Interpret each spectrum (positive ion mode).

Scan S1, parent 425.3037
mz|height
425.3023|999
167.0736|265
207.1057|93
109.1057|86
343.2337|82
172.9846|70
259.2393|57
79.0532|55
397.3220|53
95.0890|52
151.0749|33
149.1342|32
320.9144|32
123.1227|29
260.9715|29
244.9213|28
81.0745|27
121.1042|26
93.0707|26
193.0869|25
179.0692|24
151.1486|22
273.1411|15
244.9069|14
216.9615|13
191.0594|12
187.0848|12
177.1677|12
Tentative composition C28H41O3+. Elutes at 3.9 min.

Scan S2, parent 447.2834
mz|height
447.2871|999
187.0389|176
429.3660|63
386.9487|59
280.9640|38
Tentative composition C28H40NaO3+. This ion alone may not settle the call. Elutes at 3.9 min.
Fragment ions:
187.0389 C11H7O3+
447.2871 C28H40NaO3+ precursor

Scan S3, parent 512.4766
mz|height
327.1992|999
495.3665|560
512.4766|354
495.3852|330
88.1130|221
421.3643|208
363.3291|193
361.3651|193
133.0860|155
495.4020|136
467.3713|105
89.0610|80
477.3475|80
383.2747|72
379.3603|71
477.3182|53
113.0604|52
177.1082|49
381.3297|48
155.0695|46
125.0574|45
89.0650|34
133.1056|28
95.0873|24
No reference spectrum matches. No confident formula. Fragments with one fitting formula: 113.0604 C6H9O2+, 88.1130 C5H14N+. Elutes at 3.7 min.

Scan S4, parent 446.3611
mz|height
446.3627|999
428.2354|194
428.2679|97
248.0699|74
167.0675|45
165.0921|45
Tentative composition C28H48NO3+. Elutes at 4.6 min.

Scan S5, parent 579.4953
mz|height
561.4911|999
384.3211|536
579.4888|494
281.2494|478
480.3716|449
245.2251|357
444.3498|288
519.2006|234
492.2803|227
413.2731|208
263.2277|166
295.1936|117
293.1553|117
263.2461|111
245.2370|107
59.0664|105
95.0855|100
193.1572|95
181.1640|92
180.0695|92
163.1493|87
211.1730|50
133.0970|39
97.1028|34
Tentative composition C36H67O5+. Elutes at 4.3 min.

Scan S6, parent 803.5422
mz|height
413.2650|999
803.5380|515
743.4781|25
Tentative composition C48H76NaO8+. Class: Steroids and steroid derivatives. Elutes at 4.7 min.
Fragment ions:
413.2650 C24H38NaO4+
803.5380 C48H76NaO8+ precursor

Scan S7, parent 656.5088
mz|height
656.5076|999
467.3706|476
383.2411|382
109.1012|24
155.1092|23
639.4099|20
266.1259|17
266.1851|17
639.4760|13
Tentative composition C37H70NO8+. Elutes at 4.8 min.
Fragment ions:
109.1012 C8H13+
383.2411 C21H35O6+
467.3706 C28H51O5+
656.5076 C37H70NO8+ precursor

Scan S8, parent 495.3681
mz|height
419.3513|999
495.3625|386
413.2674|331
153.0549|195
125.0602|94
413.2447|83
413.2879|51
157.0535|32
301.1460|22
Tentative composition C29H51O6+. This ion alone may not settle the call. Elutes at 4.9 min.
Fragment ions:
125.0602 C7H9O2+
153.0549 C8H9O3+
413.2879 C23H41O6+ loss of C6H10
419.3513 C27H47O3+ loss of C2H4O3
495.3625 C29H51O6+ precursor

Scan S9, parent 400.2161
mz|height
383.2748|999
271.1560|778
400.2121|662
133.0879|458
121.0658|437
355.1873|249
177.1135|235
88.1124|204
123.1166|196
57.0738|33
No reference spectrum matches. No confident formula. Fragments with one fitting formula: 123.1166 C9H15+, 88.1124 C5H14N+. Elutes at 3.7 min.

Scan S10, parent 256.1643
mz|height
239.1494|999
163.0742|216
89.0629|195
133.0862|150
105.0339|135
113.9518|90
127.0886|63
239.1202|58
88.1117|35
Tentative composition C12H22N3O3+. This spectrum alone may not be enough to confirm it. Some main peaks are unassigned, so the spectrum may be mixed. Elutes at 4.2 min.

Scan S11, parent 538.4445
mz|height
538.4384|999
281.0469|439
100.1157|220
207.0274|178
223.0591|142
Reads as siloxane background ion. Elutes at 4.0 min.

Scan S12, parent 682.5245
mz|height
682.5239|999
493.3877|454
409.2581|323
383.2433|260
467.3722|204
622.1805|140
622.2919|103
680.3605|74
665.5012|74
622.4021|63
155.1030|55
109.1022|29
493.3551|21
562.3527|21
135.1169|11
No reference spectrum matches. Ranked ion formulas (unconfirmed): C39H72NO8+ (60% of fragment height). If C39H72NO8+: fragments: 665.5012 C39H69O8+, 493.3877 C30H53O5+, 493.3551 C29H49O6+, 467.3722 C28H51O5+, 409.2581 C23H37O6+, 383.2433 C21H35O6+. Neutral losses: NH3 to 665.5012. Elutes at 5.0 min.

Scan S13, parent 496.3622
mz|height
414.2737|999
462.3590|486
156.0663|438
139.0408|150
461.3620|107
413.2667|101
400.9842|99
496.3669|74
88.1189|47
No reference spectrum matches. Ranked ion formulas (unconfirmed): C28H50NO6+ (70% of fragment height). Fragments with one fitting formula: 156.0663 C7H10NO3+. Elutes at 3.7 min.

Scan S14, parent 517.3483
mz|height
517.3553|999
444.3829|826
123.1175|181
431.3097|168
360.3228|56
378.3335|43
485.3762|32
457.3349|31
Composition C29H50NaO6+; not identified further. This ion alone may not settle the call. Elutes at 4.9 min.

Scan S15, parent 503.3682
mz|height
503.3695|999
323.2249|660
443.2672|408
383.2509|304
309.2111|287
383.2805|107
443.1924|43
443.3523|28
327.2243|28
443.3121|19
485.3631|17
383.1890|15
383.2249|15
Tentative composition C29H52NaO5+. This ion alone may not settle the call. Some main peaks are unassigned, so the spectrum may be mixed. Elutes at 3.2 min.

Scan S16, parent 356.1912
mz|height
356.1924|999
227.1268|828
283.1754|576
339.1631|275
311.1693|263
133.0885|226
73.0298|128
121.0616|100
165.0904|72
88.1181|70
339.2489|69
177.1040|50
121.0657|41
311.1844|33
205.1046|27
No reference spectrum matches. Ranked ion formulas (unconfirmed): C14H30NO9+ (67% of fragment height). Top candidate: [M+NH4]+ of C14H26O9. If C14H30NO9+: main product ions: 339.1631 C14H27O9+, 311.1693 C13H27O8+, 283.1754 C12H27O7+, 227.1268 C12H19O4+, 165.0904 C10H13O2+, 121.0657 C8H9O+. Neutral losses: CH3NO to 311.1693. Elutes at 3.5 min.

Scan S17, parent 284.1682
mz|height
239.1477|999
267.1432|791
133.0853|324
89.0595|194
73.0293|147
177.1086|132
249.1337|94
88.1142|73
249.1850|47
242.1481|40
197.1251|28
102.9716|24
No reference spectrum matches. Ranked ion formulas (unconfirmed): C11H26NO7+ (66% of fragment height). If C11H26NO7+: assigned ions: 267.1432 C11H23O7+, 249.1337 C11H21O6+, 239.1477 C10H23O6+, 133.0853 C6H13O3+, 89.0595 C4H9O2+, 73.0293 C3H5O2+. Neutral losses: NH3 to 267.1432, CH3NO to 239.1477. Elutes at 4.4 min.

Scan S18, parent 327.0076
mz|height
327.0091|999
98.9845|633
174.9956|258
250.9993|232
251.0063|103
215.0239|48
Tentative composition C9H19Cl3O4P+. Elutes at 4.7 min.

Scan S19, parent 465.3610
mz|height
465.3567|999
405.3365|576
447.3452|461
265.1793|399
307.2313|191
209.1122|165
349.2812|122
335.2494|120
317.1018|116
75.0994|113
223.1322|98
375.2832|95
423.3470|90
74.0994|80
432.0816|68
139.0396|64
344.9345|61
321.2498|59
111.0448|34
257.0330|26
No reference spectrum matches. No confident formula. Fragments with one fitting formula: 139.0396 C7H7O3+, 111.0448 C6H7O2+. Elutes at 3.8 min.

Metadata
Organism or sample type: Homo sapiens
Study design: Study of how chronic exercise training and an acute exercise session affect metabolic risk factors and adipose tissue in overweight adults. Adipose tissue was sampled before and one hour after a 1 h exercise session. Pooled plasma, lipid standards and experiment pools serve as controls.
Treatment: before acute exercise
Material: subcutaneous adipose tissue
Method: QTOF positive mode
Data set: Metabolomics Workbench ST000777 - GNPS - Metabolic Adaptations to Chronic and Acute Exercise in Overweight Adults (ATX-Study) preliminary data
Tags: Metabolomics Workbench, ST000777, MS analysis
